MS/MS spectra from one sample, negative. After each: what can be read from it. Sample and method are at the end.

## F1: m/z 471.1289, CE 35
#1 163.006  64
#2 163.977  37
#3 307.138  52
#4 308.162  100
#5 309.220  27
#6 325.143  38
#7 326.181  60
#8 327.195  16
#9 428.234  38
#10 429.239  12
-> The ion is C24H23O10-. A better scan would help confirm this. Some main peaks are unassigned, so the spectrum may be mixed. Elutes at 3468 s.

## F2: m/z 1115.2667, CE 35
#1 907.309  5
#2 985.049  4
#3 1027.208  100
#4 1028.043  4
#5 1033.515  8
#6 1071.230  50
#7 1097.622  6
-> Ion formula probably C54H51O26-. This ion alone may not settle the call. Elutes at 3485 s.

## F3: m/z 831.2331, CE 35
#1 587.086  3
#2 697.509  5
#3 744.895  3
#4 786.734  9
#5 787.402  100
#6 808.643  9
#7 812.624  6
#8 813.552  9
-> Ion formula probably C39H43O20-. A better scan would help confirm this. Some main peaks are unassigned, so the spectrum may be mixed. Elutes at 3463 s.

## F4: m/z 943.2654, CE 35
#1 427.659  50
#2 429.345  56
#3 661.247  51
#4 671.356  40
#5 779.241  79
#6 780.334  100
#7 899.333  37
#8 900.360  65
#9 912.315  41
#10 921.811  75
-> Ion formula probably C48H47O20-. A better scan would help confirm this. Some main peaks are unassigned, so the spectrum may be mixed. Elutes at 3463 s.

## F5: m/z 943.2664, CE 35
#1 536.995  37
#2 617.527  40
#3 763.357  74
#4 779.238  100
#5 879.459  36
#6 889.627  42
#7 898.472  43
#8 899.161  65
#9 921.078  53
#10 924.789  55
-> Ion formula probably C48H47O20-. Some main peaks are unassigned, so the spectrum may be mixed. Elutes at 3464 s.

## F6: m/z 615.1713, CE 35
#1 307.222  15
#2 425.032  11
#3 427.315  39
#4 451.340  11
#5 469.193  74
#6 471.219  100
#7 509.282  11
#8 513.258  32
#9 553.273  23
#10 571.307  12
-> The ion is C30H31O14-. A better scan would help confirm this. Some main peaks are unassigned, so the spectrum may be mixed. Elutes at 3481 s.

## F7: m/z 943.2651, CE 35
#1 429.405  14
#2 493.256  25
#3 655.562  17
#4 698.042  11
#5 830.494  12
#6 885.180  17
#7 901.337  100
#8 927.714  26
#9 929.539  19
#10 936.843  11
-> Ion formula probably C48H47O20-. A better scan would help confirm this. Some main peaks are unassigned, so the spectrum may be mixed. Elutes at 3474 s.

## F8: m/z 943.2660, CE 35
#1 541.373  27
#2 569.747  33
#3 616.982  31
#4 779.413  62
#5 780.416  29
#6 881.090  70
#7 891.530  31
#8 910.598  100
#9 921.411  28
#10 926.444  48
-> Ion formula probably C48H47O20-. Some main peaks are unassigned, so the spectrum may be mixed. Elutes at 3467 s.

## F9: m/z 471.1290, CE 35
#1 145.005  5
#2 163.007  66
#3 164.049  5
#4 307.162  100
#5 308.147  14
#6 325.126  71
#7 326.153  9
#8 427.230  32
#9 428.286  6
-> The ion is C24H23O10-. A better scan would help confirm this. Some main peaks are unassigned, so the spectrum may be mixed. Elutes at 3460 s.

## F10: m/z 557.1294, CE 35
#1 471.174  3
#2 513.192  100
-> Ion formula probably C27H25O13-. A better scan would help confirm this. Some main peaks are unassigned, so the spectrum may be mixed. Elutes at 3471 s.

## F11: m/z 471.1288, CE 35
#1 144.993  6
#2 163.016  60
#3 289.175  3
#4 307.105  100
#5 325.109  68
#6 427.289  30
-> Tentative formulas, best first: C16H29N2O10P2- 0.10. Elutes at 3480 s.

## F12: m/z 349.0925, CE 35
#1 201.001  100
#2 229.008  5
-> Ion formula probably C17H17O8-. A better scan would help confirm this. Some main peaks are unassigned, so the spectrum may be mixed. Elutes at 3465 s.

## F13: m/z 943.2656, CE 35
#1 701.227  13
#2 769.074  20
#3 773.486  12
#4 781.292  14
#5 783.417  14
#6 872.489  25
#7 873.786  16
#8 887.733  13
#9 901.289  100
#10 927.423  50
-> Ion formula probably C48H47O20-. A better scan would help confirm this. Some main peaks are unassigned, so the spectrum may be mixed. Elutes at 3470 s.

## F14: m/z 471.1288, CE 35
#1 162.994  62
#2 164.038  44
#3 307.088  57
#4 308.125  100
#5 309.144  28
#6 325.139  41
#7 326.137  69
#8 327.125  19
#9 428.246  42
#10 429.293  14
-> Tentative formulas, best first: C23H21F2N4O3S- 0.23. Elutes at 3470 s.

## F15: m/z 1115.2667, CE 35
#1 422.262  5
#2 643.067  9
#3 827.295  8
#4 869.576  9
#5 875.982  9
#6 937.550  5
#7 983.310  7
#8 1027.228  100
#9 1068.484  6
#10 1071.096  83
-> Ion formula probably C54H51O26-. This ion alone may not settle the call. Elutes at 3477 s.

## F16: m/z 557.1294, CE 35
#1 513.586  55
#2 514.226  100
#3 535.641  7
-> Ion formula probably C27H25O13-. A better scan would help confirm this. Some main peaks are unassigned, so the spectrum may be mixed. Elutes at 3470 s.

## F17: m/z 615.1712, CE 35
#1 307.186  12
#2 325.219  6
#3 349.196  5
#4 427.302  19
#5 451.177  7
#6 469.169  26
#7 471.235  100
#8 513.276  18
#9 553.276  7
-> The ion is C30H31O14-. A better scan would help confirm this. Some main peaks are unassigned, so the spectrum may be mixed. Elutes at 3460 s.

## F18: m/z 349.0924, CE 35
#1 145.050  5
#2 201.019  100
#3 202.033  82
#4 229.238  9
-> Ion formula probably C17H17O8-. (p = 0.81). Elutes at 3476 s.
Ranked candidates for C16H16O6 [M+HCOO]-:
  Heraclenol, CC(C)(O)C(O)COc1c2occc2cc2ccc(=O)oc12 (45%)
  Oxypeucedanin, CC(C)(O)C(O)COc1c2ccoc2cc2oc(=O)ccc12 (13%)
  something else (42%)

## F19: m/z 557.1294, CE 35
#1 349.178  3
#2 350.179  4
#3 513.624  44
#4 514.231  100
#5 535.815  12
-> Ion formula probably C27H25O13-. A better scan would help confirm this. Some main peaks are unassigned, so the spectrum may be mixed. Elutes at 3472 s.

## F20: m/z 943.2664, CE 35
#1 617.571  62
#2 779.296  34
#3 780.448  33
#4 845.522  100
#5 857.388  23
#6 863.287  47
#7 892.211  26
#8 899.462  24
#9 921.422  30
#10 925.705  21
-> Ion formula probably C48H47O20-. A better scan would help confirm this. Some main peaks are unassigned, so the spectrum may be mixed. Elutes at 3465 s.

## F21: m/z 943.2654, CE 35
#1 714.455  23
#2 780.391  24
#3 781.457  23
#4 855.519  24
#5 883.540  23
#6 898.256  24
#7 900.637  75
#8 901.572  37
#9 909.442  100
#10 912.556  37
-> Ion formula probably C48H47O20-. A better scan would help confirm this. Some main peaks are unassigned, so the spectrum may be mixed. Elutes at 3472 s.

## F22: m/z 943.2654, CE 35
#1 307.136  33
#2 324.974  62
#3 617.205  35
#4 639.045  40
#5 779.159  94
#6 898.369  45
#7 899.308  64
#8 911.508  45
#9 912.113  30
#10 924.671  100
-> Ion formula probably C48H47O20-. A better scan would help confirm this. Some main peaks are unassigned, so the spectrum may be mixed. Elutes at 3462 s.

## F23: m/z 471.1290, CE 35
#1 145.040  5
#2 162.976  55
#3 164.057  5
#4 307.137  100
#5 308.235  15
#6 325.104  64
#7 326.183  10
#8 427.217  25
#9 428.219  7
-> The ion is C24H23O10-. A better scan would help confirm this. Some main peaks are unassigned, so the spectrum may be mixed. Elutes at 3458 s.

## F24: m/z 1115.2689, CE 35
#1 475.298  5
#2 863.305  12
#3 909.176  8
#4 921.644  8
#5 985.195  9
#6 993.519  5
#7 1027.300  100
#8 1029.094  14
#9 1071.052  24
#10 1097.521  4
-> Ion formula probably C54H51O26-. This ion alone may not settle the call. Some main peaks are unassigned, so the spectrum may be mixed. Elutes at 3478 s.

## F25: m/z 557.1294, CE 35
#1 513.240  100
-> Ion formula probably C27H25O13-. A better scan would help confirm this. Some main peaks are unassigned, so the spectrum may be mixed. Elutes at 3469 s.

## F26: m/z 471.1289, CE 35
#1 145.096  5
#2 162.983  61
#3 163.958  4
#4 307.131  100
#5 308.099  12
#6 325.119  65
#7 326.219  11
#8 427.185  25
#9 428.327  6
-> Tentative formulas, best first: C16H29N2O10P2- 0.19. Elutes at 3482 s.

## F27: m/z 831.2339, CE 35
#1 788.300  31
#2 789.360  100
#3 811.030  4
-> Ion formula probably C39H43O20-. A better scan would help confirm this. Some main peaks are unassigned, so the spectrum may be mixed. Elutes at 3458 s.

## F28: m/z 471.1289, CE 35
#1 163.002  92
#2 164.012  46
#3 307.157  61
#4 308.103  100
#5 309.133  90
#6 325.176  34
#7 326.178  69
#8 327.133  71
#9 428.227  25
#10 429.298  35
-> The ion is C24H23O10-. A better scan would help confirm this. Elutes at 3466 s.

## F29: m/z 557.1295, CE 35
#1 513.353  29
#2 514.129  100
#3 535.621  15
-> Ion formula probably C27H25O13-. A better scan would help confirm this. Some main peaks are unassigned, so the spectrum may be mixed. Elutes at 3474 s.

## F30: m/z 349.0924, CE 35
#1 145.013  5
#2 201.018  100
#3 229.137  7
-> Tentatively Oxypeucedanin, CC(C)(O)C(O)COc1c2ccoc2cc2oc(=O)ccc12 or a related isomer (C16H16O6, [M+HCOO]-). (p = 0.59). Elutes at 3462 s.
Ranked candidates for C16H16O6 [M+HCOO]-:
  Oxypeucedanin, CC(C)(O)C(O)COc1c2ccoc2cc2oc(=O)ccc12 (47%)
  Heraclenol, CC(C)(O)C(O)COc1c2occc2cc2ccc(=O)oc12 (17%)
  something else (36%)

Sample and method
Listed for the study as a whole: Petroselinum crispum, blank sample
Instrument: LTQ-FT (Thermo Fisher Scientific)
Run details: treatment: cultivation shelf grown; tissue: shoot; organism: Petroselinum crispum; cultivar: Paramount
Data set: LC-MS analysis of parsley
